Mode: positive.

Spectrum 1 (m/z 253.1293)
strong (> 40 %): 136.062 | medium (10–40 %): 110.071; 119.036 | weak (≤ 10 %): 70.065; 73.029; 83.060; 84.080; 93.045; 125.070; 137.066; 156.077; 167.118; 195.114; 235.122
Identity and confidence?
Likely formula C11H16N4O3 ([M+H]+, ion C11H17N4O3+). This scan alone may not settle the call. (p = 0.93). tR 5.1 min.
Annotated peaks: m/z 195.114 C10H15N2O2+ (loss of CH2N2O) | m/z 136.062 C7H8N2O+• | m/z 119.036 C5H3N4+ | m/z 110.071 C5H8N3+ | m/z 93.045 C5H5N2+ | m/z 83.060 C4H7N2+ | m/z 70.065 C4H8N+
Chance of each structure for C11H16N4O3 [M+H]+: Histidylproline, NC(Cc1c[nH]cn1)C(=O)N1CCCC1C(=O)O (0.15) | Pro-His, O=C(O)C(Cc1cnc[nH]1)NC(=O)C1CCCN1 (0.05) | none of these (0.80)

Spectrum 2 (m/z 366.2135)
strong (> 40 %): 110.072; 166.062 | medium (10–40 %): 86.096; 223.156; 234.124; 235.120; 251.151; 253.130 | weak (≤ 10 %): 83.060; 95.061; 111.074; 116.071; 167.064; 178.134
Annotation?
[M+H]+ of C17H27N5O4; a weak lead is CC(C)CC(N)C(=O)NC(Cc1cnc[nH]1)C(=O)N1CCCC1C(=O)O or something close to it. (p = 0.52). tR 5.1 min.
Annotated peaks: m/z 253.130 C11H17N4O3+ | m/z 251.151 C12H19N4O2+ | m/z 235.120 C11H15N4O2+ | m/z 234.124 C12H16N3O2+ | m/z 223.156 C11H19N4O+ | m/z 178.134 C10H16N3+ | m/z 166.062 C7H8N3O2+ | m/z 116.071 C5H10NO2+ | m/z 110.072 C5H8N3+ | m/z 95.061 C5H7N2+ | m/z 86.096 C5H12N+ | m/z 83.060 C4H7N2+
Chance of each structure for C17H27N5O4 [M+H]+: CC(C)CC(N)C(=O)NC(Cc1cnc[nH]1)C(=O)N1CCCC1C(=O)O (0.39) | CCC(C)C(N)C(=O)NC(Cc1cnc[nH]1)C(=O)N1CCCC1C(=O)O (0.17) | none of these (0.44)

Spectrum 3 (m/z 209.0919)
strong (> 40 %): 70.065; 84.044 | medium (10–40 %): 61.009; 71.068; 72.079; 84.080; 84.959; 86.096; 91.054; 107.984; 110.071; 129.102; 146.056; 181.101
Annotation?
Likely formula C10H12N2O3 ([M+H]+, ion C10H13N2O3+). tR 5.1 min.

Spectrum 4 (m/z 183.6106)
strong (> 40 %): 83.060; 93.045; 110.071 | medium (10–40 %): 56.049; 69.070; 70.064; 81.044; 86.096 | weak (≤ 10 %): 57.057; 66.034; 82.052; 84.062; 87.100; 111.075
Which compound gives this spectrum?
No confident match or formula. tR 5.1 min.

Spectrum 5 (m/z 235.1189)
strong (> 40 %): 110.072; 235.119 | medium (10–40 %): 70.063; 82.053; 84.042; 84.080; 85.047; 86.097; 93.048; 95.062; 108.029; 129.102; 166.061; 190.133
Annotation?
C11H14N4O2, seen as [M+H]+; assigned to Cyclo(his-pro), O=C1C(Cc2cnc[nH]2)N=C(O)C2CCCN12. tR 5.2 min.

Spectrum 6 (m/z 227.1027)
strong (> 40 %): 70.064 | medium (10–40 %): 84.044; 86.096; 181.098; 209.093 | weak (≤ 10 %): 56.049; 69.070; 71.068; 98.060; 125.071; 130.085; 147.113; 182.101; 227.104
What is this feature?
[M+H]+ of C10H14N2O4; a weak lead is Cyclo(Pro-Glu), O=C(O)CCC1NC(=O)C2CCCN2C1=O or something close to it. (p = 0.64). tR 5.1 min.
Annotated peaks: m/z 227.104 precursor | m/z 209.093 C10H13N2O3+ (loss of H2O) | m/z 181.098 C9H13N2O2+ (loss of CH2O2) | m/z 86.096 C5H12N+ | m/z 84.044 C4H6NO+ | m/z 70.064 C4H8N+
Chance of each structure for C10H14N2O4 [M+H]+: Cyclo(Pro-Glu), O=C(O)CCC1NC(=O)C2CCCN2C1=O (0.64) | CC(C(=O)O)N1CC(=O)N2CCCC2C1=O (0.04) | none of these (0.32)

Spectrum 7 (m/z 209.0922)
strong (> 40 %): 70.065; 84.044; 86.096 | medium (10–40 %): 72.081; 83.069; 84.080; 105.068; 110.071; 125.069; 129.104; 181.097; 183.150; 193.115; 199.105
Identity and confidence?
Likely formula C10H12N2O3 ([M+H]+, ion C10H13N2O3+). (p = 0.79). tR 5.1 min.
Annotated peaks: m/z 181.097 C9H13N2O2+ (loss of CO) | m/z 84.080 C5H10N+ | m/z 84.044 C4H6NO+ | m/z 72.081 C4H10N+ | m/z 70.065 C4H8N+

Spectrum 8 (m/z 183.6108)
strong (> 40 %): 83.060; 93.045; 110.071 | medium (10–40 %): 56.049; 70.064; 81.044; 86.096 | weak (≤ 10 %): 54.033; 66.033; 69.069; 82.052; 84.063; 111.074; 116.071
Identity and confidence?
Not annotated. tR 5.1 min.

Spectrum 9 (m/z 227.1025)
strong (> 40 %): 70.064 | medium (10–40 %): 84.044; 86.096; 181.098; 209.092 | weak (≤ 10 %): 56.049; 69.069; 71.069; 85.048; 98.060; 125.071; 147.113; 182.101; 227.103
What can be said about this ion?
[M+H]+ of C10H14N2O4; a weak lead is Cyclo(Pro-Glu), O=C(O)CCC1NC(=O)C2CCCN2C1=O or something close to it. (p = 0.64). tR 5.1 min.
Annotated peaks: m/z 227.103 precursor | m/z 209.092 C10H13N2O3+ (loss of H2O) | m/z 181.098 C9H13N2O2+ (loss of CH2O2) | m/z 86.096 C5H12N+ | m/z 84.044 C4H6NO+ | m/z 70.064 C4H8N+
Chance of each structure for C10H14N2O4 [M+H]+: Cyclo(Pro-Glu), O=C(O)CCC1NC(=O)C2CCCN2C1=O (0.64) | CC(C(=O)O)N1CC(=O)N2CCCC2C1=O (0.04) | none of these (0.32)

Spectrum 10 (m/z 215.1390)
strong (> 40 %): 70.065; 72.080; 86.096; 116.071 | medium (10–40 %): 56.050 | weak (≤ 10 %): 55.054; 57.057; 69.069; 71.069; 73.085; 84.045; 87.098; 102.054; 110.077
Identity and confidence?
Likely Valylproline, CC(C)C(N)C(=O)N1CCCC1C(=O)O or a close isomer (C10H18N2O3, [M+H]+). Likely class: Carboxylic acids and derivatives. (p = 0.73). tR 5.1 min.
Annotated peaks: m/z 116.071 C5H10NO2+ (loss of C5H9NO) | m/z 86.096 C5H12N+ | m/z 84.045 C4H6NO+ | m/z 72.080 C4H10N+ | m/z 70.065 C4H8N+ | m/z 69.069 C5H9+ | m/z 56.050 C3H6N+ | m/z 55.054 C4H7+
Chance of each structure for C10H18N2O3 [M+H]+: Valylproline, CC(C)C(N)C(=O)N1CCCC1C(=O)O (0.73) | none of these (0.27)

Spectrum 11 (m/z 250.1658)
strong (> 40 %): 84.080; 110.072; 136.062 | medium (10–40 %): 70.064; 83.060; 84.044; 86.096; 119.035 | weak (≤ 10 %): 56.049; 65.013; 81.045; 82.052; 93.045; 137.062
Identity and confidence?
Formula candidates: C12H20N5O+ (score 0.24, explains 92%). Small ions: 93.045 C5H5N2+, 86.096 C5H12N+, 84.080 C5H10N+, 83.060 C4H7N2+, 70.064 C4H8N+, 56.049 C3H6N+. Commonly read as 86.096 (leucine or isoleucine immonium), 84.080 (lysine or pipecolate immonium), though other structures fit. tR 5.1 min.

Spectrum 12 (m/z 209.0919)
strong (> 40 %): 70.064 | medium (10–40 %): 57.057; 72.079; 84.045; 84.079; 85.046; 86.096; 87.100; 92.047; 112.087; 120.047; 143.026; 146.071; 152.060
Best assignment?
Best ion formula, uncertain: C10H13N2O3+. tR 5.1 min.

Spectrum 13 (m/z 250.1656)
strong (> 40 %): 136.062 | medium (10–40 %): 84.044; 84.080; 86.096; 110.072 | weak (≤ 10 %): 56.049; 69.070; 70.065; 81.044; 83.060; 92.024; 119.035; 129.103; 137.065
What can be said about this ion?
Formula candidates: C12H20N5O+ (score 0.38, explains 92%). Small ions: 92.024 C4H2N3+, 86.096 C5H12N+, 84.080 C5H10N+, 70.065 C4H8N+, 56.049 C3H6N+. Commonly read as 84.080 (lysine or pipecolate immonium), though other structures fit. tR 5.1 min.

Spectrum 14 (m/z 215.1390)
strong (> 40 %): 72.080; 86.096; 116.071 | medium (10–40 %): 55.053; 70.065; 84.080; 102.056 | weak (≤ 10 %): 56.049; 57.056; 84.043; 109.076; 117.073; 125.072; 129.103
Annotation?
Likely Valylproline, CC(C)C(N)C(=O)N1CCCC1C(=O)O or a close isomer (C10H18N2O3, [M+H]+). Likely class: Carboxylic acids and derivatives. (p = 0.73). tR 5.1 min.
Annotated peaks: m/z 129.103 C6H13N2O+ (loss of C4H6O2) | m/z 116.071 C5H10NO2+ (loss of C5H9NO) | m/z 109.076 C6H9N2+ | m/z 102.056 C4H8NO2+ | m/z 86.096 C5H12N+ | m/z 70.065 C4H8N+ | m/z 56.049 C3H6N+
Chance of each structure for C10H18N2O3 [M+H]+: Valylproline, CC(C)C(N)C(=O)N1CCCC1C(=O)O (0.73) | none of these (0.27)

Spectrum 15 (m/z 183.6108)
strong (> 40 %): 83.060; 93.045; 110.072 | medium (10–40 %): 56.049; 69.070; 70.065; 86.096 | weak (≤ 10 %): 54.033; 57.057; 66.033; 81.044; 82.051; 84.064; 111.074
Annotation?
Not annotated. tR 5.1 min.

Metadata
Organism or sample type: Pseudomonas aeruginosa
MS platform: timsTOF Pro
Material: bacterial cell pellet
Time: grown to OD600 about 2
Strain: isolate MHH17767
Extract: methanol
Medium: LB medium
Method: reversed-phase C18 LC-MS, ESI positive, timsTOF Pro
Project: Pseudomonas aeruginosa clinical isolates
Keywords: Pseudomonas aeruginosa
